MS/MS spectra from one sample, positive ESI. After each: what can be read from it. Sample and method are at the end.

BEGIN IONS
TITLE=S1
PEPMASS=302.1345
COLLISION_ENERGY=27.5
57.034 8 C3H5O+
61.029 10 C2H5O2+
69.034 18 C4H5O+
73.029 9 C3H5O2+
81.045 42 C4H5N2+
85.029 31 C4H5O2+
97.029 11 C5H5O2+
119.019 13
122.071 29 C6H8N3+
127.039 12 C6H7O3+
140.082 100 C6H10N3O+
220.021 13
260.053 9
302.135 78 precursor
END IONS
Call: Ion C12H20N3O6+, likely [M+H]+ of C12H19N3O6; structure open. Estimated probability 0.75.

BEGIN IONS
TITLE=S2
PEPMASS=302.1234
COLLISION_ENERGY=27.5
69.034 14 C4H5O+
70.066 25 C4H8N+
72.081 22 C4H10N+
84.081 16 C5H10N+
85.029 69 C4H5O2+
86.097 100 C5H12N+
97.029 33 C5H5O2+
136.076 17 C8H10NO+
140.071 35 C7H10NO2+
152.070 16 C8H10NO2+
157.134 31
164.070 20 C9H10NO2+
182.081 65 C9H12NO3+
206.081 27 C11H12NO3+
END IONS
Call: Ion C13H20NO7+, likely [M+H]+ of C13H19NO7; structure open. Estimated probability 0.88.
Candidates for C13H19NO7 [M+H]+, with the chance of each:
CCC1=C(C)C(=O)N(C2OC(CO)C(O)C(O)C2O)C1=O, p=26%
something else, p=74%

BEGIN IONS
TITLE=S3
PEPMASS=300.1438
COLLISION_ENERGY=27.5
56.966 5
61.029 3
69.034 5 C4H5O+
70.066 12 C4H8N+
72.082 2
84.081 4
85.029 10 C4H5O2+
86.097 2
97.029 4
120.081 6 C8H10N+
136.062 4
138.091 100 C8H12NO+
168.052 5
300.144 11 precursor
END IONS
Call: Tentative composition C14H22NO6+. Estimated probability 0.81.

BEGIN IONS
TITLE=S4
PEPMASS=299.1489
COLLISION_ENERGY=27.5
55.055 69 C4H7+
57.034 48 C3H5O+
67.055 48 C5H7+
79.055 38 C6H7+
81.071 55 C6H9+
91.055 64 C7H7+
93.070 45 C7H9+
99.008 70 C4H3O3+
105.070 41 C8H9+
133.101 100 C10H13+
161.096 61 C11H13O+
189.091 40 C12H13O2+
225.112 56 C12H17O4+
299.149 78 precursor
END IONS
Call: Ion C15H23O6+, likely [M+H]+ of C15H22O6; structure open. Estimated probability 0.80.

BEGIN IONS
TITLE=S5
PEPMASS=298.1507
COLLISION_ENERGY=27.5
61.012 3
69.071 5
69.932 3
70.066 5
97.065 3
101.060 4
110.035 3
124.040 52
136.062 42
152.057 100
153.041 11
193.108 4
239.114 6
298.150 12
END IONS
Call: Ranked ion formulas (unconfirmed): C12H20N5O4+ 0.52. If right, neutral C12H19N5O4, [M+H]+. Assuming C12H20N5O4+: assigned ions: 239.114 C10H15N4O3+, 153.041 C5H5N4O2+, 152.057 C5H6N5O+, 136.062 C5H6N5+, 124.040 C6H6NO2+, 70.066 C4H8N+, 69.071 C5H9+.

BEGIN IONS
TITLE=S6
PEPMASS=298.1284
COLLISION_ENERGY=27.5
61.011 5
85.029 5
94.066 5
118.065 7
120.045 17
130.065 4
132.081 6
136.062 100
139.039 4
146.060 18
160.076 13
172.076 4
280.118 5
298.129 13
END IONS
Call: Tentative composition C14H20NO6+. This spectrum alone may not be enough to confirm it.

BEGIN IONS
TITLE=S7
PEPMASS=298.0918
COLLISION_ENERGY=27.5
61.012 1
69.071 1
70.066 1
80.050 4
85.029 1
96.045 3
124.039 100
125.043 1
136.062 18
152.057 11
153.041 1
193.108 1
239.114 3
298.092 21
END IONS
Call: Fragments with one fitting formula: 136.062 C5H6N5+, 124.039 C6H6NO2+.

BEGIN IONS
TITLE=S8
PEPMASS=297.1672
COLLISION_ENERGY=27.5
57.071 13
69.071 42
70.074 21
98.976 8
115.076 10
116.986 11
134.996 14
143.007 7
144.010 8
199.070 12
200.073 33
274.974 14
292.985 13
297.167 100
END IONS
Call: Tentative composition C14H26NaO5+. This spectrum alone may not be enough to confirm it.

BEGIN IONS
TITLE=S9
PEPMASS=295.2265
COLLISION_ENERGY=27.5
57.071 31 C4H9+
67.055 59 C5H7+
69.071 100 C5H9+
79.055 39 C6H7+
81.034 57 C5H5O+
81.070 54 C6H9+
93.070 36 C7H9+
95.050 38 C6H7O+
95.086 24 C7H11+
105.070 34 C8H9+
135.080 23 C9H11O+
151.112 34 C10H15O+
199.069 23
277.216 71 C18H29O2+
END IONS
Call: Tentatively the lipid FA 18:3;O (C18H30O3, [M+H]+). Estimated probability 0.56.

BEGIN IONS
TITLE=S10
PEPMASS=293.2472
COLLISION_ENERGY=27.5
55.055 13 C4H7+
57.071 17 C4H9+
67.055 100 C5H7+
69.071 49 C5H9+
79.055 15 C6H7+
81.071 97 C6H9+
93.070 11 C7H9+
95.086 83 C7H11+
109.102 45 C8H13+
123.117 33 C9H15+
137.133 13 C10H17+
197.073 24
261.222 10 C18H29O+
293.247 24 precursor
END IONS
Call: Tentatively the lipid FA 18:3 methyl ester (C19H32O2, [M+H]+). Estimated probability 0.58.

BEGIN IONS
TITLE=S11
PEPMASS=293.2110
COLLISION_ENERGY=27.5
55.055 27 C4H7+
57.071 28 C4H9+
67.055 45 C5H7+
69.071 100 C5H9+
79.055 35 C6H7+
81.071 57 C6H9+
91.055 26 C7H7+
93.070 31 C7H9+
95.086 34 C7H11+
105.070 27 C8H9+
107.086 36 C8H11+
197.073 50
275.201 65 C18H27O2+
293.211 25 precursor
END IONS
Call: Ion C18H29O3+, likely [M+H]+ of C18H28O3; structure open. Estimated probability 0.79.

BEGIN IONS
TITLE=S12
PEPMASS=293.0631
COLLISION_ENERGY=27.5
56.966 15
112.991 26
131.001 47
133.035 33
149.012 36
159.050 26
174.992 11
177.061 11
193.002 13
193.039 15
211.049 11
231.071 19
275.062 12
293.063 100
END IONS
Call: Likely metal adduct ion. Estimated probability 0.50.

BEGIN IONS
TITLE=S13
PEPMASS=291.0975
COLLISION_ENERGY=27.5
118.065 14 C8H8N+
130.065 100 C9H8N+
132.081 40 C9H10N+
142.065 13 C10H8N+
146.060 20 C9H8NO+
159.092 94 C10H11N2+
170.060 34 C11H8NO+
184.076 16 C12H10NO+
185.071 46 C11H9N2O+
188.071 40 C11H10NO2+
200.071 9 C12H10NO2+
201.102 13 C12H13N2O+
227.081 46 C13H11N2O2+
245.092 72 C13H13N2O3+
END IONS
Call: [M+H]+ of C14H14N2O5; best candidate, uncertain: Malonyltryptophan, O=C(O)CC(=O)NC(Cc1c[nH]c2ccccc12)C(=O)O. Class: Carboxylic acids and derivatives. Estimated probability 0.67.
Candidates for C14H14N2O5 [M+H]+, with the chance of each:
Malonyltryptophan, O=C(O)CC(=O)NC(Cc1c[nH]c2ccccc12)C(=O)O, p=67%
something else, p=33%

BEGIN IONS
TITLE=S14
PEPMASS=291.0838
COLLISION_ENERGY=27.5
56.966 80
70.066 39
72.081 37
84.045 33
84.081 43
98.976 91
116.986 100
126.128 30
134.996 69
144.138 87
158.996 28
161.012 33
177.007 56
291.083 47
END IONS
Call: Fragments with one fitting formula: 84.081 C5H10N+.

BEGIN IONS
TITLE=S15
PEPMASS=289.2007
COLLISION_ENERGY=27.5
55.055 33 C4H7+
57.034 26 C3H5O+
67.055 54 C5H7+
69.071 31 C5H9+
79.055 26 C6H7+
81.070 84 C6H9+
91.055 25 C7H7+
93.070 25 C7H9+
95.086 100 C7H11+
119.086 27 C9H11+
161.132 40 C12H17+
179.143 23 C12H19O+
271.190 27 C15H27O4+
289.201 39 precursor
END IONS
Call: Ion C15H29O5+, likely [M+H]+ of C15H28O5; structure open. Estimated probability 0.83.

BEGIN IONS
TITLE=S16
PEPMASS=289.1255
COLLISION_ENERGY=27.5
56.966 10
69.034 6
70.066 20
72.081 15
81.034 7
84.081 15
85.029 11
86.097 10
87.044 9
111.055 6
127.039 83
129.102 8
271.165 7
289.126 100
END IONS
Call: Fragments with one fitting formula: 129.102 C6H13N2O+, 111.055 C5H7N2O+, 87.044 C4H7O2+, 86.097 C5H12N+, 85.029 C4H5O2+, 81.034 C5H5O+.

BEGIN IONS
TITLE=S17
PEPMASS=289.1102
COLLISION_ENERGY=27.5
81.070 11 C6H9+
91.055 12 C7H7+
93.070 11 C7H9+
97.065 7 C6H9O+
105.070 22 C8H9+
107.086 12 C8H11+
109.065 10 C7H9O+
121.101 11 C9H13+
131.086 20 C10H11+
133.101 100 C10H13+
145.101 8 C11H13+
149.133 7 C11H17+
173.133 47
191.143 30 C13H19O+
END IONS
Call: Tentative composition C13H21O5S+. Estimated probability 0.81.

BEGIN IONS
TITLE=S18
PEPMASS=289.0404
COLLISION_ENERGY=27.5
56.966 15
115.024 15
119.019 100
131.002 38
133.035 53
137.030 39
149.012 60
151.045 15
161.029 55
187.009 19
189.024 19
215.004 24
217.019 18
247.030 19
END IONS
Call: Precursor loses C2H2O to 247.030.

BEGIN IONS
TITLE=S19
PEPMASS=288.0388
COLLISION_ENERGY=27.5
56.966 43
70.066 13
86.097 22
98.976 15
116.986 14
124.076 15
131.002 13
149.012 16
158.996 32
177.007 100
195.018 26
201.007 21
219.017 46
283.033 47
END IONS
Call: Precursor loses C5H7NO3 to 158.996. Fragments with one fitting formula: 124.076 C7H10NO+, 86.097 C5H12N+.

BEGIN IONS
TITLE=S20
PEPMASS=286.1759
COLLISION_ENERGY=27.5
70.066 95 C4H8N+
81.071 11 C6H9+
83.061 12 C4H7N2+
95.061 17 C5H7N2+
110.072 100 C5H8N3+
112.076 76 C6H10NO+
124.039 20 C6H6NO2+
140.071 45 C7H10NO2+
154.072 18
156.077 13 C6H10N3O2+
163.123 50 C10H15N2+
208.144 12 C11H18N3O+
254.150 19 C12H20N3O3+
286.176 62 precursor
END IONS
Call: Ion C13H24N3O4+, likely [M+H]+ of C13H23N3O4; structure open. Estimated probability 0.78.

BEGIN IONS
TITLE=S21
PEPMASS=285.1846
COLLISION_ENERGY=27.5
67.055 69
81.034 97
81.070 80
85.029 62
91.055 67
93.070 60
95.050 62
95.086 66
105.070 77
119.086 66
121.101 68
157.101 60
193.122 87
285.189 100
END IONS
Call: Fragments with one fitting formula: 157.101 C12H13+, 121.101 C9H13+, 119.086 C9H11+, 105.070 C8H9+, 95.086 C7H11+, 95.050 C6H7O+, 93.070 C7H9+, 91.055 C7H7+, 85.029 C4H5O2+, 81.070 C6H9+.

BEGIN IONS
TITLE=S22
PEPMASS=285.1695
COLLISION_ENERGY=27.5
57.034 58 C3H5O+
67.055 52 C5H7+
79.055 42 C6H7+
81.034 96 C5H5O+
81.071 63 C6H9+
83.086 38 C6H11+
85.029 92 C4H5O2+
91.055 64 C7H7+
95.050 49 C6H7O+
105.070 46 C8H9+
175.112 36 C12H15O+
193.122 100 C12H17O2+
211.133 66 C12H19O3+
285.169 53 precursor
END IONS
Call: Ion C15H25O5+, likely [M+H]+ of C15H24O5; structure open. Estimated probability 0.73.
Candidates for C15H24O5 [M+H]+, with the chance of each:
O=C(CCCCCCCc1ccco1)OCC(O)CO (in silico), p=11%
CCC=CCC1C(=O)CCC1CC(=O)OCC(O)CO, p=10%
something else, p=79%

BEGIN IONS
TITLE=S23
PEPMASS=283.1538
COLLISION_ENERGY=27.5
67.055 20 C5H7+
79.055 32 C6H7+
81.070 21 C6H9+
93.070 45 C7H9+
95.086 41 C7H11+
107.049 13 C7H7O+
107.086 30 C8H11+
121.101 13 C9H13+
135.117 54 C10H15+
145.101 33 C11H13+
163.112 71 C11H15O+
181.122 16 C11H17O2+
227.128 100 C12H19O4+
283.154 22 precursor
END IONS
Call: Ion C15H23O5+, likely [M+H]+ of C15H22O5; structure open. Estimated probability 0.81.

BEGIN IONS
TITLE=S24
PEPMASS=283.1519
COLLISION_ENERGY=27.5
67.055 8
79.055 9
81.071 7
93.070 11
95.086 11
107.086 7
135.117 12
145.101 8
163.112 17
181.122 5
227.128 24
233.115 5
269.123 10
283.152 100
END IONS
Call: Fragments with one fitting formula: 145.101 C11H13+, 107.086 C8H11+, 95.086 C7H11+, 93.070 C7H9+.

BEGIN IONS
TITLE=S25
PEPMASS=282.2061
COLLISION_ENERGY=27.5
81.071 4 C6H9+
83.050 3
87.045 17 C4H7O2+
93.070 5 C7H9+
121.029 4 C7H5O2+
135.117 4
152.143 14 C10H18N+
166.086 3
194.117 3
205.049 4
208.133 4
209.117 4
238.180 100 C14H24NO2+
282.206 72 precursor
END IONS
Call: Tentative composition C16H28NO3+. Estimated probability 0.79.

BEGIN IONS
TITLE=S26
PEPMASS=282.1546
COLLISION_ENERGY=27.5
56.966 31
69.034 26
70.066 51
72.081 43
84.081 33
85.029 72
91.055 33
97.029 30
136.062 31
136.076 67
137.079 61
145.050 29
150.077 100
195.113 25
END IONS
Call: Fragments with one fitting formula: 150.077 C6H8N5+, 136.062 C5H6N5+, 97.029 C5H5O2+, 91.055 C7H7+.

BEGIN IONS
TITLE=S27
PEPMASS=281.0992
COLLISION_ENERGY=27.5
74.061 2
102.055 1
119.035 5 C5H3N4+
120.066 6 C4H10NO3+
136.062 100 C5H6N5+
137.046 4 C5H5N4O+
162.041 53 C6H4N5O+
281.099 8 precursor
END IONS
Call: [M+H]+ of C10H12N6O4; best candidate, uncertain: 3-hydroxy-2-(7H-purin-6-ylcarbamoylamino)butanoic acid, CC(O)C(NC(=O)Nc1ncnc2nc[nH]c12)C(=O)O. Estimated probability 0.66.
Candidates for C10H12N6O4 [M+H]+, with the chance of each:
3-hydroxy-2-(7H-purin-6-ylcarbamoylamino)butanoic acid, CC(O)C(NC(=O)Nc1ncnc2nc[nH]c12)C(=O)O, p=66%
something else, p=34%

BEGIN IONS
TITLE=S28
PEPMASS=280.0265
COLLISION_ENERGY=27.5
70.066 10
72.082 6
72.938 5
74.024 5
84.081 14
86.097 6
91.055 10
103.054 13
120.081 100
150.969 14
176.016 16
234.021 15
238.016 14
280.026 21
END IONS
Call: Probably not a sample metabolite as such: iron adduct ion, FeC11H14NO4+. Estimated probability 0.78.

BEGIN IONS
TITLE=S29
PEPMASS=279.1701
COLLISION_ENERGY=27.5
86.097 5 C5H12N+
93.070 2
103.055 6 C8H7+
120.081 100 C8H10N+
121.084 2
132.102 2
149.023 1
233.165 1
279.170 3 precursor
END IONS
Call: Tentatively H-Phe-Leu-OH, CC(C)CC(NC(=O)C(N)Cc1ccccc1)C(=O)O or a related isomer (C15H22N2O3, [M+H]+). Class: Carboxylic acids and derivatives. Estimated probability 0.55.

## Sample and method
Species named by the depositors: Vachellia farnesiana
MS platform: Q Exactive
Data set: Reference metabolome of Vachellia farnesiana, several tissues, redundant spectra removed
